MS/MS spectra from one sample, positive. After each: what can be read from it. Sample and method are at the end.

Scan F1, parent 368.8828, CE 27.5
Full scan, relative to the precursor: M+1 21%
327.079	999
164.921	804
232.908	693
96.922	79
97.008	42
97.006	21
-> Reads as inorganic or metal-containing ion. Retention 334 s.

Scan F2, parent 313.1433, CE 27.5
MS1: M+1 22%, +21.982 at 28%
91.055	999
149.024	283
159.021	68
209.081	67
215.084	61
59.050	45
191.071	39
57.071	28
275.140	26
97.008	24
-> Fragments: 209.081 C11H13O4+, 149.024 C8H5O3+, 91.055 C7H7+. [M+H]+ of C19H20O4; probably Benzyl butyl phthalate, CCCCOC(=O)c1ccccc1C(=O)OCc1ccccc1 or a near isomer. Class: Benzene and substituted derivatives. Retention 336 s.
Chance of each structure for C19H20O4 [M+H]+: 0.83 Benzyl butyl phthalate, CCCCOC(=O)c1ccccc1C(=O)OCc1ccccc1; 0.17 something else

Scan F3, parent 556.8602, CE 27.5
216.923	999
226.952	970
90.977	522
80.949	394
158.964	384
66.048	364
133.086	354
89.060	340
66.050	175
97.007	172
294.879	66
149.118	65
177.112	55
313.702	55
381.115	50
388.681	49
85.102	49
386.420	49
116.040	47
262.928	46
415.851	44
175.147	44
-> Reads as inorganic or metal-containing ion. Retention 334 s.

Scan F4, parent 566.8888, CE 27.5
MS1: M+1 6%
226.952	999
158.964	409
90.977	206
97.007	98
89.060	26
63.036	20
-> Reads as inorganic or metal-containing ion. Retention 336 s.

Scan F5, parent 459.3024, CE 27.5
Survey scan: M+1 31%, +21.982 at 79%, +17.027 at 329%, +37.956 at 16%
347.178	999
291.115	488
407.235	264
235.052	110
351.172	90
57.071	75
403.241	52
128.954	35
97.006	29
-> Main product ions: 347.178 C20H28O3P+, 291.115 C16H20O3P+. Tentatively bis(2,4-ditert-butylphenyl) hydrogen phosphite, CC(C)(C)c1ccc(OP(O)Oc2ccc(C(C)(C)C)cc2C(C)(C)C)c(C(C)(C)C)c1 (C28H43O3P, [M+H]+). Class: Benzene and substituted derivatives. Retention 336 s.
Chance of each structure for C28H43O3P [M+H]+: 0.60 bis(2,4-ditert-butylphenyl) hydrogen phosphite, CC(C)(C)c1ccc(OP(O)Oc2ccc(C(C)(C)C)cc2C(C)(C)C)c(C(C)(C)C)c1; 0.40 something else

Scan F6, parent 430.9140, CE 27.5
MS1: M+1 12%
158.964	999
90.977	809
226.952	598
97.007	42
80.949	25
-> Probably not a sample metabolite as such: salt cluster ion, C6H6O12Na7+. Retention 338 s.

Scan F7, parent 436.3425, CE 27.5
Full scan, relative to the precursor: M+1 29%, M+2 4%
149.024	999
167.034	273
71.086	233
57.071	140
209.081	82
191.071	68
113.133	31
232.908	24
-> Fragments: 209.081 C11H13O4+, 191.071 C11H11O3+, 167.034 C8H7O4+, 149.024 C8H5O3+, 71.086 C5H11+, 57.071 C4H9+. C26H46NO4+; most likely C26H42O4 as [M+NH4]+. No structure assigned. Class: Benzene and substituted derivatives. Retention 335 s.
Chance of each structure for C26H42O4 [M+NH4]+: 0.11 Dinonyl phthalate, CCCCCCCCCOC(=O)c1ccccc1C(=O)OCCCCCCCCC; 0.05 Octyl decyl phthalate, CCCCCCCCCCOC(=O)c1ccccc1C(=O)OCCCCCCCC; 0.04 1-O-heptyl 2-O-undecyl benzene-1,2-dicarboxylate, CCCCCCCCCCCOC(=O)c1ccccc1C(=O)OCCCCCCC; 0.03 bis(2-ethylheptyl) benzene-1,2-dicarboxylate, CCCCCC(CC)COC(=O)c1ccccc1C(=O)OCC(CC)CCCCC; 0.77 something else

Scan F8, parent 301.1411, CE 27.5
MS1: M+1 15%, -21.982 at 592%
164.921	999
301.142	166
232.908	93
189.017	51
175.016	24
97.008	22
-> Ion formula C16H22NaO4+; adduct and structure open. Another ion of the same compound would help confirm this. Much of the strong signal is not assigned to this ion. Retention 336 s.

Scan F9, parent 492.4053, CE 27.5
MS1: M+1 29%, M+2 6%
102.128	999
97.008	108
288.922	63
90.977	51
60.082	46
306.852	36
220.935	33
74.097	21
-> Fragments: 102.128 C6H16N+, 60.082 C3H10N+. Tentative composition C30H54NO4+. Retention 334 s.

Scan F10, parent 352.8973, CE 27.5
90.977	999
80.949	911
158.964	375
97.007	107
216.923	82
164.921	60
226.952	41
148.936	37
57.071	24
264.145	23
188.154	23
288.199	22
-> Reads as inorganic or metal-containing ion. Retention 340 s.

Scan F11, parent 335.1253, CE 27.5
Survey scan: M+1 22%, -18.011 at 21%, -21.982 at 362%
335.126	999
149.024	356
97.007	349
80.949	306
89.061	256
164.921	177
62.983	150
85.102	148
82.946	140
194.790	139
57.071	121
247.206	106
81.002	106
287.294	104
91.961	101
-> Ion formula C19H20NaO4+; adduct and structure open. Another ion of the same compound would help confirm this. Retention 337 s.

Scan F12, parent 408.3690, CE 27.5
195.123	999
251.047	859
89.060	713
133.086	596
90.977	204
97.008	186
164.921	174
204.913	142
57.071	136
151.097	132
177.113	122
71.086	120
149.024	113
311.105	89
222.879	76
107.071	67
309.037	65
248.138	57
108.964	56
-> Tentative composition C22H50NO5+. The spectrum may be mixed. Retention 335 s.
Chance of each structure for C22H46O5 [M+NH4]+: 0.39 2-[2-[2-(2-tetradecoxyethoxy)ethoxy]ethoxy]ethanol, CCCCCCCCCCCCCCOCCOCCOCCOCCO; 0.03 CCCCCCCCCCCCC(C)OCCOCCOCCOCCO (in silico); 0.58 something else

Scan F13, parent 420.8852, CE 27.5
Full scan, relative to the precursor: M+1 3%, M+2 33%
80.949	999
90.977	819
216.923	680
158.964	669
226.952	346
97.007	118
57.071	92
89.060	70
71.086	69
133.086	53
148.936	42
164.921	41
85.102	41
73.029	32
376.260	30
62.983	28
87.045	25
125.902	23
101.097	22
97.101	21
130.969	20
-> Reads as inorganic or metal-containing ion. Retention 334 s.

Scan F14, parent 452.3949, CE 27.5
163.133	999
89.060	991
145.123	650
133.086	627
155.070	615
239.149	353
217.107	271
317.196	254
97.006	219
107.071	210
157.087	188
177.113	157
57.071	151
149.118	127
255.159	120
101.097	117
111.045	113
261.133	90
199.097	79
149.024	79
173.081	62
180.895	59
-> C24H54NO6+; most likely C24H50O6 as [M+NH4]+. No structure assigned. The spectrum may be mixed. Retention 334 s.
Chance of each structure for C24H50O6 [M+NH4]+: 0.19 CCCCCCCCCCCCCCOCCOCCOCCOCCOCCO; 0.09 CCCCCCCCCCOCCOCCOCCOCCOCCOCCCC; 0.72 something else

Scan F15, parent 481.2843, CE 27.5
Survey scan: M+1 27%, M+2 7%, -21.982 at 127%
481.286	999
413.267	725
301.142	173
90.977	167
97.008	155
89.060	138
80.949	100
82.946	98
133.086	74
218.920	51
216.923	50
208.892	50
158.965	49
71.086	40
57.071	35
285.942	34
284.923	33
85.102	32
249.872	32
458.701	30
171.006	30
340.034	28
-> Tentative composition C28H43NaO3P+. Another ion of the same compound would help confirm this. Much of the strong signal is not assigned to this ion. Retention 337 s.

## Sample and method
Organism or sample type: Homo sapiens
MS platform: Thermo Q Exactive Orbitrap
Preparation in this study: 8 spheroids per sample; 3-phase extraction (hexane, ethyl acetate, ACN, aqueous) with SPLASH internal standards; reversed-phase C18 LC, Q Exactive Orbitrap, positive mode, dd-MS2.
Extract: ACN phase
Treatment: adipogenic differentiation cocktail
Strain: TERT-hWA
Material: Adipocyte spheroids
Method: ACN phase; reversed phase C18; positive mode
Time: day 12
Title: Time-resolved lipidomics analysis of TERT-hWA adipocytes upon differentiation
